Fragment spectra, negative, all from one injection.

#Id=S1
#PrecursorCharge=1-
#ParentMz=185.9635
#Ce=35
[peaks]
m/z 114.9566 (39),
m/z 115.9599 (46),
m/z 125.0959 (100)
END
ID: Likely inorganic or metal-containing ion. A better scan would help confirm this. Eluted at 1075 s.

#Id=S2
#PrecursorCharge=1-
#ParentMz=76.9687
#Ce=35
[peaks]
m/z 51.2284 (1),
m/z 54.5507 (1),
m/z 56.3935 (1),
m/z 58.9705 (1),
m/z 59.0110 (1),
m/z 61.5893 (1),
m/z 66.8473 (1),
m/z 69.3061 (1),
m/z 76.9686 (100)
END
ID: Likely inorganic or metal-containing ion. A better scan would help confirm this. Eluted at 1078 s.

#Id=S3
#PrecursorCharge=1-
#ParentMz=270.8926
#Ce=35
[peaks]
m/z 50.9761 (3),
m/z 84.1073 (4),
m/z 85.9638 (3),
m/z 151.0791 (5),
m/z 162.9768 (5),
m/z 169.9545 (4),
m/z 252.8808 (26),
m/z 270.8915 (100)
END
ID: Likely inorganic or metal-containing ion. Eluted at 1082 s.

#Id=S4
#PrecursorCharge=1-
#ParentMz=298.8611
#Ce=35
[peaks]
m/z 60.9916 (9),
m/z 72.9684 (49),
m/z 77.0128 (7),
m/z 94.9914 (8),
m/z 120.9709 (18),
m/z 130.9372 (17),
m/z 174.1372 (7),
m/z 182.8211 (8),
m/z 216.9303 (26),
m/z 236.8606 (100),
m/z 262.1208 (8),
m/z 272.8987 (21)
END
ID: Likely inorganic or metal-containing ion. The spectrum may be mixed. Eluted at 1085 s.

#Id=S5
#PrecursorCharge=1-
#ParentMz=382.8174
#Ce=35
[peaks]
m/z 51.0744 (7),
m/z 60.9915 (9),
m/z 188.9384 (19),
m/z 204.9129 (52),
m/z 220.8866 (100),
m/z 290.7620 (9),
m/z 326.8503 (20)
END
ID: Likely inorganic or metal-containing ion. Eluted at 1086 s.

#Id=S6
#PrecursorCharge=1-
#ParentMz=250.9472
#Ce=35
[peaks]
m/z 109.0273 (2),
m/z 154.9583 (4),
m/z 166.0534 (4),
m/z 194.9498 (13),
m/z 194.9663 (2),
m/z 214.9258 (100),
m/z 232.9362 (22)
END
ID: Likely inorganic or metal-containing ion. Eluted at 1086 s.

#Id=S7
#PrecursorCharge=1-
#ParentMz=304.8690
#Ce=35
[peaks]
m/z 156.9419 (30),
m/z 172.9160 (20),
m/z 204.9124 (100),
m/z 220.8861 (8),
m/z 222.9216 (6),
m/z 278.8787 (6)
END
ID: Likely inorganic or metal-containing ion. Eluted at 1089 s.

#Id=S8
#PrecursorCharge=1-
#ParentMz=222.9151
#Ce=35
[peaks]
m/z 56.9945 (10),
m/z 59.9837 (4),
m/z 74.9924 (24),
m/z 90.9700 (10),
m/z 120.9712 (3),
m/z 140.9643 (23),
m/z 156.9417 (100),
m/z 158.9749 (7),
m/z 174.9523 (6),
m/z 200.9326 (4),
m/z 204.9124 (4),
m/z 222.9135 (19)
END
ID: Likely inorganic or metal-containing ion. The spectrum may be mixed. Eluted at 1093 s.

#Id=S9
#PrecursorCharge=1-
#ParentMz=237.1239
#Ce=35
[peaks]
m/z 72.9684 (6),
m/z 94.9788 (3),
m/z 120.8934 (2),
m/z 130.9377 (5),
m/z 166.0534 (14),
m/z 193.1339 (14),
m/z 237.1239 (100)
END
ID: Best ion formula, uncertain: C12H17N2O3-. A better scan would help confirm this. Eluted at 1093 s.

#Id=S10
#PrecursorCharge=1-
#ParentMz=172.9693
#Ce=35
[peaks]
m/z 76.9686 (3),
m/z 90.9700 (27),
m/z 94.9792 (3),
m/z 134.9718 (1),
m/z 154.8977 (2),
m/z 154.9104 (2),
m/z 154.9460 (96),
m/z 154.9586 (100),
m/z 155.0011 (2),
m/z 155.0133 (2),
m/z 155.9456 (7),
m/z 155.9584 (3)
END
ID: Likely inorganic or metal-containing ion. The spectrum may be mixed. Eluted at 1096 s.

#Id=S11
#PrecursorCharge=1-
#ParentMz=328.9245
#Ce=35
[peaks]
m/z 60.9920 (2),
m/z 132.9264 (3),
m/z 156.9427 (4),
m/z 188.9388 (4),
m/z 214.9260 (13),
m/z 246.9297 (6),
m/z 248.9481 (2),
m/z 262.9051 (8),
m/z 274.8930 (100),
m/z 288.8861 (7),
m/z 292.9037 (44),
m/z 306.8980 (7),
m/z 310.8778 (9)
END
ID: Likely inorganic or metal-containing ion. Eluted at 1100 s.

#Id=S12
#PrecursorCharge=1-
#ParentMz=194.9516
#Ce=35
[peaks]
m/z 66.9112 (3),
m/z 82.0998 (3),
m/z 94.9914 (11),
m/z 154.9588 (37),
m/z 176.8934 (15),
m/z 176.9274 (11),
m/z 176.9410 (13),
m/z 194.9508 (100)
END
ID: Likely inorganic or metal-containing ion. Eluted at 1103 s.

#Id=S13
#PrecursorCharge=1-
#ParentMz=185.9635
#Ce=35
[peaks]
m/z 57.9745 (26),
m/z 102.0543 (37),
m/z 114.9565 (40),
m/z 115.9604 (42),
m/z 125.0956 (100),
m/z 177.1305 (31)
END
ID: Likely inorganic or metal-containing ion. A better scan would help confirm this. Eluted at 1107 s.

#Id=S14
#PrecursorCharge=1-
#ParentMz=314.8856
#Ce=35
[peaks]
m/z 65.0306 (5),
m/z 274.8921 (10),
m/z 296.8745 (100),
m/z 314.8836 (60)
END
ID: Likely inorganic or metal-containing ion. A better scan would help confirm this. Eluted at 1107 s.

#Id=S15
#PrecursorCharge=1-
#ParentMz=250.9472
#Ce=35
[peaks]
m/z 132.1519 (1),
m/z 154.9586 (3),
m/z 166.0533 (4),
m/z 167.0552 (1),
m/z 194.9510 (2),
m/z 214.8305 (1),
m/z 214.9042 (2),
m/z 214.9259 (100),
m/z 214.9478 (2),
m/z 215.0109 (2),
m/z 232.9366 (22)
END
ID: Likely inorganic or metal-containing ion. Eluted at 1111 s.

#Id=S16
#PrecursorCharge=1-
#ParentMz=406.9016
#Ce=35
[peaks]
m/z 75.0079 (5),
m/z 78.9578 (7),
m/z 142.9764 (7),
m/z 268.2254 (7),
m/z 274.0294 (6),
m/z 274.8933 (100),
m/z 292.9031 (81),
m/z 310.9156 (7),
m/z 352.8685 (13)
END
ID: Likely inorganic or metal-containing ion. Eluted at 1111 s.

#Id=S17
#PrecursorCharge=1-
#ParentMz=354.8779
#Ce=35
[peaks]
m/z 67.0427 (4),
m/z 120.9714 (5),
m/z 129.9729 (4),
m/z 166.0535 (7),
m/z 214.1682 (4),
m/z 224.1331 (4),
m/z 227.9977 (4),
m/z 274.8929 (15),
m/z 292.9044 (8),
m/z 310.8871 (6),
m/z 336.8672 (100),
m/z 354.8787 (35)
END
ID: Likely inorganic or metal-containing ion. Eluted at 1114 s.

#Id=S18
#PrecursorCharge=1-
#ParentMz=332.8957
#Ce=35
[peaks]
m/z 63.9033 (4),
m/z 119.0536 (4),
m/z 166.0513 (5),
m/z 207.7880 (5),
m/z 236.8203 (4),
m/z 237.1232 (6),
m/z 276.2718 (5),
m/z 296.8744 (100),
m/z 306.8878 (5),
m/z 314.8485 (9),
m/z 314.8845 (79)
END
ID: Likely inorganic or metal-containing ion. Eluted at 1114 s.

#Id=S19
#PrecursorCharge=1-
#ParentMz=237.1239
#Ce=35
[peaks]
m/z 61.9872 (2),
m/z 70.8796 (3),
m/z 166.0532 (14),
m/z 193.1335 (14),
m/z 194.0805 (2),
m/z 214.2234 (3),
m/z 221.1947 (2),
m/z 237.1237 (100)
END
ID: Best ion formula, uncertain: C12H17N2O3-. A better scan would help confirm this. Eluted at 1118 s.

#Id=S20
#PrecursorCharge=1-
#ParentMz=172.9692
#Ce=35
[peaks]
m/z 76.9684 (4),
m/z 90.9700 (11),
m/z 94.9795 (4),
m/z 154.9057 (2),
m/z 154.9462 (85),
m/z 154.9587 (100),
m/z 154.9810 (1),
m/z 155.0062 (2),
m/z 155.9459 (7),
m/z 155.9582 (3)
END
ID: Likely inorganic or metal-containing ion. The spectrum may be mixed. Eluted at 1121 s.

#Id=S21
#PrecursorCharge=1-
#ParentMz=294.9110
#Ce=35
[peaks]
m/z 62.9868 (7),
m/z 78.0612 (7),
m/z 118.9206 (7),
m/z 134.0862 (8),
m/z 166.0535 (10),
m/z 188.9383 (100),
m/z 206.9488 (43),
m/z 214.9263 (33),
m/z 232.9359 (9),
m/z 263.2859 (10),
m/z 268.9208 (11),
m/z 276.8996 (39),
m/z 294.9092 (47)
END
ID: Likely inorganic or metal-containing ion. The spectrum may be mixed. Eluted at 1121 s.

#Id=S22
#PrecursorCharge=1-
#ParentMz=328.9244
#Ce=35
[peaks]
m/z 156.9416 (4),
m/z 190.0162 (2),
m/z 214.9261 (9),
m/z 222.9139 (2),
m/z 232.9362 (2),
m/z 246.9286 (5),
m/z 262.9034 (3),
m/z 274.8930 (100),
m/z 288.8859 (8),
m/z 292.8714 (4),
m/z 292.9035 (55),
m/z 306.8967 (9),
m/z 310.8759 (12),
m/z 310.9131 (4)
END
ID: Likely inorganic or metal-containing ion. Eluted at 1125 s.

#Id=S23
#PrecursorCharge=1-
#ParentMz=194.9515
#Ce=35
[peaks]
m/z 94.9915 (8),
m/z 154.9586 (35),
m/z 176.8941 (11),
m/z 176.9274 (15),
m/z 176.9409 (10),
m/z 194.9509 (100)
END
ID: Likely inorganic or metal-containing ion. Eluted at 1128 s.

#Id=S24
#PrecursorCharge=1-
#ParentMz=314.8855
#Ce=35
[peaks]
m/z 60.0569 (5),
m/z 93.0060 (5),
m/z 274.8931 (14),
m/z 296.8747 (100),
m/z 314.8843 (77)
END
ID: Likely inorganic or metal-containing ion. A better scan would help confirm this. Eluted at 1132 s.

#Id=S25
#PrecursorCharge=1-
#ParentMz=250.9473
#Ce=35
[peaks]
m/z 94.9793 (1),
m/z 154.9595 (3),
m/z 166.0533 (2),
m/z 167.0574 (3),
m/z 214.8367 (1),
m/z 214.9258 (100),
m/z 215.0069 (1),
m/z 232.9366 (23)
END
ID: Likely inorganic or metal-containing ion. Eluted at 1136 s.

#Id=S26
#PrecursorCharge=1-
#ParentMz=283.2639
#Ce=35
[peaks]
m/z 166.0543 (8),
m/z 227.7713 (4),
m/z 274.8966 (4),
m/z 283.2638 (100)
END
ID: Ion formula C18H35O2-; adduct and structure open. Eluted at 1139 s.

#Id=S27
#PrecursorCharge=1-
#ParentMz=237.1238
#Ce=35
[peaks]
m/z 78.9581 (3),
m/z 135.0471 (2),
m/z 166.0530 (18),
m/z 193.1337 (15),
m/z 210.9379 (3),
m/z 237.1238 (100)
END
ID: Best ion formula, uncertain: C12H17N2O3-. A better scan would help confirm this. Eluted at 1143 s.

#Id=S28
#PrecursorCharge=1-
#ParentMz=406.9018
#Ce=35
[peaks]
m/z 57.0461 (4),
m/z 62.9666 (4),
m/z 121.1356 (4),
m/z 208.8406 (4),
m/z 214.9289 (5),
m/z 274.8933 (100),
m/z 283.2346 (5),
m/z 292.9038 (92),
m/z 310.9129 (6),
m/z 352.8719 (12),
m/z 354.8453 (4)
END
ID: Likely inorganic or metal-containing ion. Eluted at 1143 s.

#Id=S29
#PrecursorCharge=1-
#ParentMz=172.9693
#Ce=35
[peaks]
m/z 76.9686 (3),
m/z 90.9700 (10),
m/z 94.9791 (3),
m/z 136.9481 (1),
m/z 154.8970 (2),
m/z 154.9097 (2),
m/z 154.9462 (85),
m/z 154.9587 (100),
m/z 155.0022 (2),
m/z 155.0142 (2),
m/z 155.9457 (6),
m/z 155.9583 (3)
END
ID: Likely inorganic or metal-containing ion. The spectrum may be mixed. Eluted at 1146 s.

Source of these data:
Organism or sample type: Mus musculus
Acquired on: Thermo Q Exactive Orbitrap
Health: normal pregnancy (euglycemic)
Genotype: wild type dam
Treatment: 13C-glucose infusion of dam for 3 hours
Time: embryonic day 15
Material: fetal brain
Run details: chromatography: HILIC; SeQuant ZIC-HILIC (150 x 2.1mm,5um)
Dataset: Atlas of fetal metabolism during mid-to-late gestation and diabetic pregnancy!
